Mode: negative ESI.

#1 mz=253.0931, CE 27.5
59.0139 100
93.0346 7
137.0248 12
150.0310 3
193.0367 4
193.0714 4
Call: C9H17O8-; most likely C9H18O8 as [M-H]-. No structure assigned.

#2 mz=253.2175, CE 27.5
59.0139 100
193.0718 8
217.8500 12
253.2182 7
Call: C16H29O2-; most likely C16H30O2 as [M-H]-. No structure assigned.
Candidates for C16H30O2 [M-H]-, with the chance of each: 30% 11Z-Tetradecenyl acetate, CCC=CCCCCCCCCCCOC(C)=O; 70% other

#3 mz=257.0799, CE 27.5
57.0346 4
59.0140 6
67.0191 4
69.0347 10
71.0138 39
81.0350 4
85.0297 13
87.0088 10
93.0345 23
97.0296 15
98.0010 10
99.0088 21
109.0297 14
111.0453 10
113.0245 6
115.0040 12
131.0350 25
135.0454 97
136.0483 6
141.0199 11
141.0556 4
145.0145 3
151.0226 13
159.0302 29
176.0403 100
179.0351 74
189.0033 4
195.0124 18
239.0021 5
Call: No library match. No formula scored well. By mass alone: 159.0302 C6H7O5-, 131.0350 C5H7O4-, 71.0138 C3H3O2-.

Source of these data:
Species named by the depositors: Prunus persica
Mass spectrometer: Q Exactive
Data set: Reference metabolome of Prunus persica, several tissues, redundant spectra removed
